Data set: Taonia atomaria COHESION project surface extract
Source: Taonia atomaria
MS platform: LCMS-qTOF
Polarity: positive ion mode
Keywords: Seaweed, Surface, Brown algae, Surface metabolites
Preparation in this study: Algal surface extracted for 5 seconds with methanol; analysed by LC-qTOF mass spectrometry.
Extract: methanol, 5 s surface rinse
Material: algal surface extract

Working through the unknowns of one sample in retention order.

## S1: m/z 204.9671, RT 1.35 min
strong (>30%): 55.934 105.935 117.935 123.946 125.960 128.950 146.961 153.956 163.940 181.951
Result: Likely inorganic or metal-containing ion.

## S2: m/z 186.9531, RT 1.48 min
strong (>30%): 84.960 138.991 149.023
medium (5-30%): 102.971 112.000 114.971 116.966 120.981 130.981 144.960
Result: Likely inorganic or metal-containing ion.

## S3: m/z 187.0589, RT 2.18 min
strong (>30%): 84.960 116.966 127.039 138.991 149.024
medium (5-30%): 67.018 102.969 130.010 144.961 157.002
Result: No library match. No formula scored well. Precursor loses C2H4O2 to 127.039. Small ions: 127.039 C6H7O3+.

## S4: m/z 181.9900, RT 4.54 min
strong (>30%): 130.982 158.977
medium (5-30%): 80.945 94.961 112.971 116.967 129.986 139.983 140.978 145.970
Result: Likely inorganic or metal-containing ion.

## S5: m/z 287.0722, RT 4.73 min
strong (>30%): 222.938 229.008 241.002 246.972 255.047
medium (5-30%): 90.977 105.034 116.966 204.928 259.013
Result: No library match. No formula scored well. Precursor loses CH4O to 255.047.

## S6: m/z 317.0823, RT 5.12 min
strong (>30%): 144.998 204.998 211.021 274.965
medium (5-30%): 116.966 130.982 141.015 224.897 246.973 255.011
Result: Tentative composition C11H18NaO9+.

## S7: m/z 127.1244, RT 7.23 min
strong (>30%): 55.055 [C4H7+ (loss of C3H8N2)] 57.070 [C4H9+ (loss of C3H6N2)] 72.081 [C4H10N+ (loss of C3H5N)]
medium (5-30%): 46.065 [C2H8N+ (loss of C5H7N)] 54.034 [C3H4N+ (loss of C4H11N)] 82.065 [C5H8N+ (loss of C2H7N)] 88.077 97.007 99.092 [C5H11N2+ (loss of C2H4)] 127.123 [C7H15N2+ precursor]
Result: Ion C7H15N2+, likely [M+H]+ of C7H14N2; structure open.

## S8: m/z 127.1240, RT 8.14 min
strong (>30%): 55.054 [C4H7+ (loss of C3H8N2)] 57.070 [C4H9+ (loss of C3H6N2)] 72.081 [C4H10N+ (loss of C3H5N)]
medium (5-30%): 46.066 [C2H8N+ (loss of C5H7N)] 54.034 [C3H4N+ (loss of C4H11N)] 82.066 [C5H8N+ (loss of C2H7N)] 85.076 [C4H9N2+ (loss of C3H6)] 97.006 99.093 127.123 [C7H15N2+ precursor]
Result: Ion C7H15N2+, likely [M+H]+ of C7H14N2; structure open.
